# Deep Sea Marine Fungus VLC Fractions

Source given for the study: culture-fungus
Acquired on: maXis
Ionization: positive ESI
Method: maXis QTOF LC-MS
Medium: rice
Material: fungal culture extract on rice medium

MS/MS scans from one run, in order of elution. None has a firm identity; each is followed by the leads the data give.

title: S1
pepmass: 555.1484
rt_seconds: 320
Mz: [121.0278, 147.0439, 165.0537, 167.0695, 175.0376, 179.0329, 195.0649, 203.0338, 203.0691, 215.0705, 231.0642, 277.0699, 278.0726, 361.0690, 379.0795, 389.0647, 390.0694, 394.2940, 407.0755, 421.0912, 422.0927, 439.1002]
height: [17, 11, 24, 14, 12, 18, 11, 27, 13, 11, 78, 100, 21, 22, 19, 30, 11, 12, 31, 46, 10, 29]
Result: Tentative composition C28H27O12+. Confidence 0.59.
Annotated peaks: 439.1002: C23H19O9+ | 421.0912: C23H17O8+ | 407.0755: C22H15O8+ | 389.0647: C22H13O7+ | 379.0795: C21H15O7+ | 361.0690: C21H13O6+ | 277.0699: C14H13O6+ | 231.0642: C13H11O4+ | 215.0705: C13H11O3+ | 203.0691: C12H11O3+ | 203.0338: C11H7O4+ | 195.0649: C10H11O4+ | 175.0376: C10H7O3+ | 167.0695: C9H11O3+ | 165.0537: C9H9O3+ | 147.0439: C9H7O2+ | 121.0278: C7H5O2+

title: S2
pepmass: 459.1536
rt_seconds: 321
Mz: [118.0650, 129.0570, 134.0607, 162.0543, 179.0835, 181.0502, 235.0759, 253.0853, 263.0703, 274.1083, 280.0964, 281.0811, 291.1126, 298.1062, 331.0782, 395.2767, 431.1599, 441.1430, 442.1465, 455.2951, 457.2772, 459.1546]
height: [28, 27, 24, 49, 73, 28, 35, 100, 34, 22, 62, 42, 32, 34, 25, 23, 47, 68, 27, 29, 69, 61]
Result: Tentative composition C26H23N2O6+. Confidence 0.78.
Annotated peaks: 459.1546: C26H23N2O6+ (precursor) | 441.1430: C26H21N2O5+ loss of H2O | 431.1599: C25H23N2O5+ loss of CO | 298.1062: C17H16NO4+ | 291.1126: C18H15N2O2+ | 280.0964: C17H14NO3+ | 274.1083: C18H14N2O+• | 263.0703: C17H11O3+ | 253.0853: C16H13O3+ | 162.0543: C9H8NO2+ | 129.0570: C9H7N+• | 118.0650: C8H8N+
Ranked candidates for C26H22N2O6 [M+H]+: O=C(O)CN1C(=O)C(NC(=O)OCC2c3ccccc3-c3ccccc32)COc2ccccc21 13% | CN1C(=O)C(NC(=O)OCC2c3ccccc3-c3ccccc32)COc2ccc(C(=O)O)cc21 6% | CN1C(=O)C(NC(=O)OCC2c3ccccc3-c3ccccc32)COc2cc(C(=O)O)ccc21 4% | NC1C(=O)N(CC(=O)O)c2ccccc2OC1C(=O)OCC1c2ccccc2-c2ccccc21 3% | other 74%

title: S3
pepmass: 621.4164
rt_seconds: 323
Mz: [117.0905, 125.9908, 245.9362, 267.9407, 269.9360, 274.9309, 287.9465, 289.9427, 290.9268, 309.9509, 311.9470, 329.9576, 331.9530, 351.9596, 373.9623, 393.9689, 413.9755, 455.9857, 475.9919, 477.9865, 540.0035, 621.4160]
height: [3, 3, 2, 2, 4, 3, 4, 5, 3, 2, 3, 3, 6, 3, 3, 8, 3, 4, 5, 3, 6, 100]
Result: The ion is C30H62NaO11+. This ion alone may not settle the call.

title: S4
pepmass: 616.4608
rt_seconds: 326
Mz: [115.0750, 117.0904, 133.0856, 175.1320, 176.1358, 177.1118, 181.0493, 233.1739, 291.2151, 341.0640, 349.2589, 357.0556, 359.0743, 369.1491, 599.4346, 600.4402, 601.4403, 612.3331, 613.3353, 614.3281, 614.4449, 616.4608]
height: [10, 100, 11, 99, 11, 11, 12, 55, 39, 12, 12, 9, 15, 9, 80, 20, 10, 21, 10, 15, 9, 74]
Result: [M+NH4]+ of C30H62O11, probably PPG (10), CC(O)COC(C)COC(C)COC(C)COC(C)COC(C)COC(C)COC(C)COC(C)COC(C)CO. Likely class: Organooxygen compounds. Confidence 0.80.
Annotated peaks: 616.4608: C30H66NO11+ (precursor) | 599.4346: C30H63O11+ loss of NH3 | 291.2151: C15H31O5+ | 233.1739: C12H25O4+ | 177.1118: C8H17O4+ | 175.1320: C9H19O3+ | 133.0856: C6H13O3+ | 117.0904: C6H13O2+ | 115.0750: C6H11O2+
Ranked candidates for C30H62O11 [M+NH4]+: PPG (10), CC(O)COC(C)COC(C)COC(C)COC(C)COC(C)COC(C)COC(C)COC(C)COC(C)CO 80% | other 20%

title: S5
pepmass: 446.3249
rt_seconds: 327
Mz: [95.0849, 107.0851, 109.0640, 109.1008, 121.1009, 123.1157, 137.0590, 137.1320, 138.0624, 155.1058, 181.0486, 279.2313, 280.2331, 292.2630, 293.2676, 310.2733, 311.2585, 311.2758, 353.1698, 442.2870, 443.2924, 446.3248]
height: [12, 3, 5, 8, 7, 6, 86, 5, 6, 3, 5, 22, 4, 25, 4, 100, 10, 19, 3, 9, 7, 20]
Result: Tentative composition C27H44NO4+. Confidence 0.89.
Annotated peaks: 446.3248: C27H44NO4+ (precursor) | 310.2733: C19H36NO2+ | 292.2630: C19H34NO+ | 279.2313: C18H31O2+ | 137.1320: C10H17+ | 137.0590: C8H9O2+ | 123.1157: C9H15+ | 121.1009: C9H13+ | 109.1008: C8H13+ | 109.0640: C7H9O+ | 95.0849: C7H11+

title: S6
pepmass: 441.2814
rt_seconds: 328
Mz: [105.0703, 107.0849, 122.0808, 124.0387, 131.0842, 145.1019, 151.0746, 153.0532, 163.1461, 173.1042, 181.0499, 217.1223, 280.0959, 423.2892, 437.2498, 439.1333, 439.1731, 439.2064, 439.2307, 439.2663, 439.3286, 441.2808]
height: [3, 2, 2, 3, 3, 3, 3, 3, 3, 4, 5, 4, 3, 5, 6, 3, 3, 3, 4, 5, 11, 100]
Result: Small ions: 124.0387 C6H6NO2+, 122.0808 C4H12NO3+, 107.0849 C8H11+.

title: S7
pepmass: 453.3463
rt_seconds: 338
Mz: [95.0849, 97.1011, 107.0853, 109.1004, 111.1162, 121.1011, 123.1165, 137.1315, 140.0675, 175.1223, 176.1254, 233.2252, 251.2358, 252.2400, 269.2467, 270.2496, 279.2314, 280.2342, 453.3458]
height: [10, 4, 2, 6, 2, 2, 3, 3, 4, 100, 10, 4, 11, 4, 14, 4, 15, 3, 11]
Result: Tentative composition C29H45N2O2+. Confidence 0.82.
Annotated peaks: 453.3458: C29H45N2O2+ (precursor) | 279.2314: C18H31O2+ | 269.2467: C17H33O2+ | 251.2358: C17H31O+ | 233.2252: C17H29+ | 175.1223: C11H15N2+ | 109.1004: C8H13+ | 95.0849: C7H11+

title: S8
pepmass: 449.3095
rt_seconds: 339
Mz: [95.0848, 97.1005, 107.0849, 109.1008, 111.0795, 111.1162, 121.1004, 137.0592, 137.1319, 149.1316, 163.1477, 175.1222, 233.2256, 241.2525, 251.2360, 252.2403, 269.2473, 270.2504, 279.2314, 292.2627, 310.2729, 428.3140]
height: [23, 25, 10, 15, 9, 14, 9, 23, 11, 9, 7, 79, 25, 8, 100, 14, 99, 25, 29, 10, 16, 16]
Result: Tentative composition C23H45O8+. Confidence 0.51.
Annotated peaks: 269.2473: C17H33O2+ | 251.2360: C17H31O+ | 241.2525: C16H33O+ | 233.2256: C17H29+ | 163.1477: C12H19+ | 149.1316: C11H17+ | 137.1319: C10H17+ | 137.0592: C8H9O2+ | 121.1004: C9H13+ | 111.1162: C8H15+ | 111.0795: C7H11O+ | 109.1008: C8H13+ | 107.0849: C8H11+ | 97.1005: C7H13+ | 95.0848: C7H11+

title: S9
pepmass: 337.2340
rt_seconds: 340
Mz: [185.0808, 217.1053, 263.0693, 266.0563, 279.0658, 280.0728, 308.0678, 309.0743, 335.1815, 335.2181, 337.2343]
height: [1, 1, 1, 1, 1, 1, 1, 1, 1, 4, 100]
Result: Tentative composition C18H34NaO4+.

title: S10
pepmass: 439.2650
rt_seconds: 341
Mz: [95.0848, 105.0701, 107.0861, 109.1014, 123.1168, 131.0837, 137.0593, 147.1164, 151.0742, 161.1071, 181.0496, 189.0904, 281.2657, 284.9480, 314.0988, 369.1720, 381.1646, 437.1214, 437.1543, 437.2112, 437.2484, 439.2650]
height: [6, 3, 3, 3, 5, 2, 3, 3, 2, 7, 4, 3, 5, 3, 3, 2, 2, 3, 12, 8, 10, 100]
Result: Small ions: 161.1071 C10H13N2+, 147.1164 C11H15+, 137.0593 C8H9O2+, 123.1168 C9H15+, 105.0701 C8H9+, 95.0848 C7H11+.

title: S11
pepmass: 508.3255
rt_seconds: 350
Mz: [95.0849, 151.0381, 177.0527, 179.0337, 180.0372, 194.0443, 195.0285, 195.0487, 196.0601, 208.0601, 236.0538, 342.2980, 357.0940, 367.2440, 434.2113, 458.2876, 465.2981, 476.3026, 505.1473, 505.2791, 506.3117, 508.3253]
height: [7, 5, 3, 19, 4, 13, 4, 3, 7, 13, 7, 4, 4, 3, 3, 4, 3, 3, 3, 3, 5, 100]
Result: Formula candidates: C28H46NO7+ 0.69. Under C28H46NO7+: assigned ions: 458.2876 C27H40NO5+, 342.2980 C20H40NO3+, 236.0538 C11H10NO5+, 208.0601 C10H10NO4+, 196.0601 C9H10NO4+, 195.0285 C9H7O5+, 194.0443 C9H8NO4+, 151.0381 C8H7O3+, 95.0849 C7H11+.

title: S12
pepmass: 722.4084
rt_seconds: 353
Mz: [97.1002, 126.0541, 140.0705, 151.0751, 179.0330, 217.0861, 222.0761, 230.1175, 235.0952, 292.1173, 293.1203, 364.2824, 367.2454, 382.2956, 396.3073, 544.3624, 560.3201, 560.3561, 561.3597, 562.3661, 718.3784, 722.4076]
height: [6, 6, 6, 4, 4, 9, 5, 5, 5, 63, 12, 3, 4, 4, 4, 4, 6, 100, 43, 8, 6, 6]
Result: Neutral losses: C6H10O5 to 560.3561. Small ions: 140.0705 C7H10NO2+, 126.0541 C6H8NO2+.

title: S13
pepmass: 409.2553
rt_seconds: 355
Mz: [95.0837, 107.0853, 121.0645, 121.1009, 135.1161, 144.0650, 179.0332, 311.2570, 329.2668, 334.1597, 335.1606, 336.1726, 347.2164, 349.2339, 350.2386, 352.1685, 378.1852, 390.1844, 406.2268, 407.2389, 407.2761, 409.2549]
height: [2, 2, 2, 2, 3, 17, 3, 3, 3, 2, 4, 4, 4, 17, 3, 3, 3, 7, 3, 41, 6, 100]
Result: Neutral losses: C2H4O2 to 349.2339. Small ions: 144.0650 C6H10NO3+, 135.1161 C10H15+, 121.1009 C9H13+, 121.0645 C8H9O+.

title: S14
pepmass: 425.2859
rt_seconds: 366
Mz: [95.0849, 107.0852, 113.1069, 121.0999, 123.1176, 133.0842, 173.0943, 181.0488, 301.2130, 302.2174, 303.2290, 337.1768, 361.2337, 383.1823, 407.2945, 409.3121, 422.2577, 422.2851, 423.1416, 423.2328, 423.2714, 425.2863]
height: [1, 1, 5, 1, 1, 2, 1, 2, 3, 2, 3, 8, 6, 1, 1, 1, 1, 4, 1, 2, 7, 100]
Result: Small ions: 113.1069 C6H13N2+, 107.0852 C8H11+, 95.0849 C7H11+.

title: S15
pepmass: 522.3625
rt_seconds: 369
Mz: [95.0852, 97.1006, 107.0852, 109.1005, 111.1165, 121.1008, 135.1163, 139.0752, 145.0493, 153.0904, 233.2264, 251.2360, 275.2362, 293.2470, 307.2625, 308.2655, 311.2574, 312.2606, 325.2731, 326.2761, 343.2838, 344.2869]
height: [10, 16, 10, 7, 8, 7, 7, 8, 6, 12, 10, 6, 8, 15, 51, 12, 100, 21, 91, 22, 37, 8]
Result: Small ions: 145.0493 C6H9O4+, 139.0752 C8H11O2+, 135.1163 C10H15+, 121.1008 C9H13+, 111.1165 C8H15+, 109.1005 C8H13+, 107.0852 C8H11+, 97.1006 C7H13+, 95.0852 C7H11+.

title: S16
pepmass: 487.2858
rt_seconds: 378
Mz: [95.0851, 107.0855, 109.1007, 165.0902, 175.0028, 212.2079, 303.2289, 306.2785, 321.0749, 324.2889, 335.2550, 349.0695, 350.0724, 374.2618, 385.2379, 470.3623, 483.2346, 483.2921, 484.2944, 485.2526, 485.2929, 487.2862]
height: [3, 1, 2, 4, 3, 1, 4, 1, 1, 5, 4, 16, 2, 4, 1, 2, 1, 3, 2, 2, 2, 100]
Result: Small ions: 109.1007 C8H13+, 107.0855 C8H11+, 95.0851 C7H11+.

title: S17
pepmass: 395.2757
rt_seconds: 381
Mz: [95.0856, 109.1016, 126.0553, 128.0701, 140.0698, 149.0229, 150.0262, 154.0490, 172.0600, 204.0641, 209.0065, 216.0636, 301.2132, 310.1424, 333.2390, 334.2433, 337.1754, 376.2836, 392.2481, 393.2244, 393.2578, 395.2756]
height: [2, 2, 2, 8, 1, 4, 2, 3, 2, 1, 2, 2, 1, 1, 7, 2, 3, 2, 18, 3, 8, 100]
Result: Small ions: 172.0600 C7H10NO4+, 154.0490 C7H8NO3+, 140.0698 C7H10NO2+, 128.0701 C6H10NO2+, 95.0856 C7H11+.

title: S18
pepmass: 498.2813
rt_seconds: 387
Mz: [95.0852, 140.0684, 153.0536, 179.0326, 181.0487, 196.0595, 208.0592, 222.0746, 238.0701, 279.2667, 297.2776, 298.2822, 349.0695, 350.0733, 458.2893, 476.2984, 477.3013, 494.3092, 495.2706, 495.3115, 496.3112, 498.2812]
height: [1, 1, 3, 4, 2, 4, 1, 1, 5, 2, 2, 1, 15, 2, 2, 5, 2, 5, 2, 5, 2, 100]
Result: The ion is C27H41NNaO6+. This ion alone may not settle the call.

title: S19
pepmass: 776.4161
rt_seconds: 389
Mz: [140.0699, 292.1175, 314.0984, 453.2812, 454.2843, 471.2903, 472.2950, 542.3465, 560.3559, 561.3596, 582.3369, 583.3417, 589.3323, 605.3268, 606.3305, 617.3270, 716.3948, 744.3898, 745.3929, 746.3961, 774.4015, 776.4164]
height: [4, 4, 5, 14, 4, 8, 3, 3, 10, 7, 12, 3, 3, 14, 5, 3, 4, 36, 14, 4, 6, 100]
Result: Neutral losses: CH4O to 744.3898, C2H4O2 to 716.3948. Small ions: 140.0699 C7H10NO2+.

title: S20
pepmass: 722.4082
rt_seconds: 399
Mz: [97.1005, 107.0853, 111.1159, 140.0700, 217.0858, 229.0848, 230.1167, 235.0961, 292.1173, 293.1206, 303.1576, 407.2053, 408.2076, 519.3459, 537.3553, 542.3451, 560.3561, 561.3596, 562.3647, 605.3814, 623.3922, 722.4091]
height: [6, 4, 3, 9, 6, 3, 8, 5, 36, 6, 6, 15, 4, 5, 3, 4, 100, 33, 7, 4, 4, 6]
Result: Neutral losses: C6H10O5 to 560.3561. Small ions: 140.0700 C7H10NO2+, 97.1005 C7H13+.

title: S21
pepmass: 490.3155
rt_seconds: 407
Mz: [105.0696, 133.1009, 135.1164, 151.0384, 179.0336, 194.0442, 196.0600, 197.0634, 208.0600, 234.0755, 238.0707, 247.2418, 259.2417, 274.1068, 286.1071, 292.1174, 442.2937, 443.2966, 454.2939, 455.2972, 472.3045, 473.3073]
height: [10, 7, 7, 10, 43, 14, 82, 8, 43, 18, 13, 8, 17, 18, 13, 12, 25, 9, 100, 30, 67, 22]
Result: Ion C28H44NO6+, likely [M+H]+ of C28H43NO6; structure open. Confidence 0.84.
Annotated peaks: 472.3045: C28H42NO5+ loss of H2O | 454.2939: C28H40NO4+ loss of 2 H2O | 442.2937: C27H40NO4+ loss of CH4O2 | 292.1174: C15H18NO5+ | 274.1068: C15H16NO4+ | 259.2417: C19H31+ | 247.2418: C18H31+ | 238.0707: C11H12NO5+ | 234.0755: C12H12NO4+ | 208.0600: C10H10NO4+ | 196.0600: C9H10NO4+ | 194.0442: C9H8NO4+ | 151.0384: C8H7O3+ | 135.1164: C10H15+ | 133.1009: C10H13+ | 105.0696: C8H9+

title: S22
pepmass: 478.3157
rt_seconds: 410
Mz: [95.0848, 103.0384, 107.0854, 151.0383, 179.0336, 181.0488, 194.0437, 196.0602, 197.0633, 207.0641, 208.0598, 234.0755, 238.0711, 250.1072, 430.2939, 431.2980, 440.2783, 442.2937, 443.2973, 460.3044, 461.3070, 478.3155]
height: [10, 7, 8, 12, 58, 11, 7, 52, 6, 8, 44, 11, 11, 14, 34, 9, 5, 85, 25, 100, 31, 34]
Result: Tentative composition C27H44NO6+. Confidence 0.80.
Annotated peaks: 478.3155: C27H44NO6+ (precursor) | 460.3044: C27H42NO5+ loss of H2O | 442.2937: C27H40NO4+ loss of 2 H2O | 430.2939: C26H40NO4+ loss of CH4O2 | 250.1072: C13H16NO4+ | 238.0711: C11H12NO5+ | 234.0755: C12H12NO4+ | 208.0598: C10H10NO4+ | 207.0641: C11H11O4+ | 196.0602: C9H10NO4+ | 194.0437: C9H8NO4+ | 151.0383: C8H7O3+ | 107.0854: C8H11+ | 103.0384: C4H7O3+ | 95.0848: C7H11+
